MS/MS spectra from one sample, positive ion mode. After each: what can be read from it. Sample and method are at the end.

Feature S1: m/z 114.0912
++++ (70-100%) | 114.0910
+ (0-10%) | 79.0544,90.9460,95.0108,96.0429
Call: Ion formula C6H12NO+; adduct and structure open. RT 1.0 min.

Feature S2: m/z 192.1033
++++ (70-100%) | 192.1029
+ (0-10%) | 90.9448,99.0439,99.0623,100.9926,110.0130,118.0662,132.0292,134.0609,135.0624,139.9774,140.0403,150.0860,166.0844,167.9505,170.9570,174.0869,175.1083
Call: Ion formula C11H14NO2+; adduct and structure open. This scan alone may not settle the call. RT 2.3 min.

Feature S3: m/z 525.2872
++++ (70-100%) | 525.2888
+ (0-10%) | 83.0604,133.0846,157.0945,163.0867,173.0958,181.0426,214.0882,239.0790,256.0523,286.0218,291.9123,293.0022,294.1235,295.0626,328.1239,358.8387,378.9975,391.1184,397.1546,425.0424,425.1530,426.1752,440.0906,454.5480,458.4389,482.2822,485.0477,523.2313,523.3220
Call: Ion formula C22H46NaO12+; adduct and structure open. Another ion of the same compound would help confirm this. RT 2.5 min.

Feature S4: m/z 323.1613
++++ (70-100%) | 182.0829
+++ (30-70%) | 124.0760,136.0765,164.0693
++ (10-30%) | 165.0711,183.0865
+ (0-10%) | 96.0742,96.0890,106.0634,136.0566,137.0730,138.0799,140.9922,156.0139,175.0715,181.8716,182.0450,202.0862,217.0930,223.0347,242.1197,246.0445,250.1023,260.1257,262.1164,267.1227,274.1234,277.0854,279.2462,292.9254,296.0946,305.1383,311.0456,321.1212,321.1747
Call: Best ion formula, uncertain: C16H23N2O5+. This scan alone may not settle the call. Estimated probability 0.74. RT 2.5 min.
Peak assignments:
  124.0760 = C7H10NO+
  136.0765 = C8H10NO+
  140.9922 = C4HN2O4+
  164.0693 = C9H10NO2+
  175.0715 = C6H11N2O4+
  202.0862 = C12H12NO2+
  223.0347 = C9H7N2O5+
  267.1227 = C14H19O5+ (loss of C2H4N2)

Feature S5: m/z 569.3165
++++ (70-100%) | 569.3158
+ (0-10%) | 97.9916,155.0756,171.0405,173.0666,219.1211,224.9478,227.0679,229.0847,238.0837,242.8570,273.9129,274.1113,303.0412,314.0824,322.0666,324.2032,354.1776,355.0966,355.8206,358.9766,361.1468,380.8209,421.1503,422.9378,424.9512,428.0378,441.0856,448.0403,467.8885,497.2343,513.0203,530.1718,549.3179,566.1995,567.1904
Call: Best ion formula, uncertain: C24H50NaO13+. Another ion of the same compound would help confirm this. RT 2.6 min.

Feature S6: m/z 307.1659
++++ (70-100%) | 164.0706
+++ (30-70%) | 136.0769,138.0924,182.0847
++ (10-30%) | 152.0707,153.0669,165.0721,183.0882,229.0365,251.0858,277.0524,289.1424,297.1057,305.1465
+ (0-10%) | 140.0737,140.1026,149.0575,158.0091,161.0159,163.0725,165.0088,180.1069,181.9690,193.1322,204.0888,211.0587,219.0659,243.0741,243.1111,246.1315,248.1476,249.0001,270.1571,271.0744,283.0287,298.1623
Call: Best ion formula, uncertain: C16H23N2O4+. This scan alone may not settle the call. RT 2.6 min.

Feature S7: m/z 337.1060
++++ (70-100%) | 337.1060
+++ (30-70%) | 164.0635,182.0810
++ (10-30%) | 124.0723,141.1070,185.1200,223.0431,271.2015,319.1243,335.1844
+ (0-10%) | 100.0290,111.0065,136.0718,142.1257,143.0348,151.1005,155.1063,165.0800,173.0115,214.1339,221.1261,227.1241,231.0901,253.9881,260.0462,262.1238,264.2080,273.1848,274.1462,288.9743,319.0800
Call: Best ion formula, uncertain: C18H18NaO5+. Another ion of the same compound would help confirm this. RT 2.7 min.

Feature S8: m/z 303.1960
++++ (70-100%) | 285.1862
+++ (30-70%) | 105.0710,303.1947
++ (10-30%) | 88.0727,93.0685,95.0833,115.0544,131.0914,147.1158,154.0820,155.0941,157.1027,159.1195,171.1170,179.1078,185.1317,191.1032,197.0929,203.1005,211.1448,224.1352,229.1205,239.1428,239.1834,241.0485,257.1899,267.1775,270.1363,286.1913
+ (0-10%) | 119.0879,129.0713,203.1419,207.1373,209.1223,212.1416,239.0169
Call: Ion formula C19H27O3+; adduct and structure open. RT 2.7 min.

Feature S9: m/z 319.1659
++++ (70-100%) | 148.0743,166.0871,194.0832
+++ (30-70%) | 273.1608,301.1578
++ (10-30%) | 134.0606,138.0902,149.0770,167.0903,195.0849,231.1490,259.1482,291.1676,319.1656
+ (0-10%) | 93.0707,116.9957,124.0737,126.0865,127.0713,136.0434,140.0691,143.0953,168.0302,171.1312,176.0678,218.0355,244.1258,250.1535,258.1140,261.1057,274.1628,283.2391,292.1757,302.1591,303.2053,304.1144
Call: Best ion formula, uncertain: C17H23N2O4+. This scan alone may not settle the call. RT 2.8 min.

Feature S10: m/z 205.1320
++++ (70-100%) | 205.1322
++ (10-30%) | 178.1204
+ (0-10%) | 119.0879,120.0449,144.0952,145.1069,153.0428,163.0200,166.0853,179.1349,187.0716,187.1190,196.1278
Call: Ion formula C10H18N2NaO+; adduct and structure open. This scan alone may not settle the call. Estimated probability 0.93. RT 2.8 min.
Peak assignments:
  178.1204 = C9H17NNaO+ (loss of HCN)
  187.1190 = C10H16N2Na+ (loss of H2O)
  205.1322 = precursor

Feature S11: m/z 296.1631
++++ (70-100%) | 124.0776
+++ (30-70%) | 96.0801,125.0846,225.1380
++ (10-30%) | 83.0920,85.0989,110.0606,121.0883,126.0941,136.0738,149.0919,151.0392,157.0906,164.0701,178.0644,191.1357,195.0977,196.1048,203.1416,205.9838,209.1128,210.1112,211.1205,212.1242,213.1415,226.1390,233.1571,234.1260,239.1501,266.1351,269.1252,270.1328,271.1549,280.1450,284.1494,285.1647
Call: By mass alone: 110.0606 C6H8NO+, 96.0801 C6H10N+. RT 2.9 min.

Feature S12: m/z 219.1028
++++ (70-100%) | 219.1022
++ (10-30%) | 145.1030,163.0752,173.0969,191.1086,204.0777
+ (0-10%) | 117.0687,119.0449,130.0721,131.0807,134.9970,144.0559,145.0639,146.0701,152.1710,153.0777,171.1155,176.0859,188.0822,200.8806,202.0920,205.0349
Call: C13H15O3+; most likely C13H14O3 as [M+H]+. No structure assigned. RT 2.9 min.

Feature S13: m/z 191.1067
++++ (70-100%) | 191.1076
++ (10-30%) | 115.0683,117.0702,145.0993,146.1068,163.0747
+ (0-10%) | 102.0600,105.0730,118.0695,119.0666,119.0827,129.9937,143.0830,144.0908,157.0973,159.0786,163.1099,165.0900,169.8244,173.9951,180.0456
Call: Ion formula C12H15O2+; adduct and structure open. RT 2.9 min.

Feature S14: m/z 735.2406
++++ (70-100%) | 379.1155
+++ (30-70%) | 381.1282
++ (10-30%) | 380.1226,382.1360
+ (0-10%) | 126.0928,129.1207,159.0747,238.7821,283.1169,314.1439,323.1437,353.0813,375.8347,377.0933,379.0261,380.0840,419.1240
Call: Best ion formula, uncertain: C40H40NaO12+. Estimated probability 0.76. RT 3.0 min.

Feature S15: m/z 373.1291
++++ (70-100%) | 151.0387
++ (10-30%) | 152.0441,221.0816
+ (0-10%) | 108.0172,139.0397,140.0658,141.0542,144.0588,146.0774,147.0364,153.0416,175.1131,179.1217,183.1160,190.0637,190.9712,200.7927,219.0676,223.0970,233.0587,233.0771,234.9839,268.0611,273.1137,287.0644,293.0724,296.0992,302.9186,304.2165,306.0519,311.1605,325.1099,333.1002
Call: [M+H]+ of C20H20O7; probably COc1cc(C(=O)C2(C)OC2(C)C(=O)c2ccc(O)c(OC)c2)ccc1O or a near isomer. Estimated probability 0.73. RT 3.0 min.
Candidates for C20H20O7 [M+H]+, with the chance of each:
  COc1cc(C(=O)C2(C)OC2(C)C(=O)c2ccc(O)c(OC)c2)ccc1O (0.45)
  COc1cc(C(=O)C2(C(=O)c3ccc(O)c(OC)c3)CCCO2)ccc1O (0.03)
  not listed (0.52)
Peak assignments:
  139.0397 = C7H7O3+
  141.0542 = C7H9O3+
  151.0387 = C8H7O3+
  221.0816 = C12H13O4+
  223.0970 = C12H15O4+
  273.1137 = C16H17O4+

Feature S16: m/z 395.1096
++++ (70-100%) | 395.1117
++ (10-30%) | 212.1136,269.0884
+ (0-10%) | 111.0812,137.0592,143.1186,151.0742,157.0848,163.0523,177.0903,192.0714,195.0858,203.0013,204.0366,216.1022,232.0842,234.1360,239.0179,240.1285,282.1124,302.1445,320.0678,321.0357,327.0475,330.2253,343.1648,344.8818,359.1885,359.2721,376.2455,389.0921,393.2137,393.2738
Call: Ion formula C20H20NaO7+; adduct and structure open. Another ion of the same compound would help confirm this. RT 3.0 min.
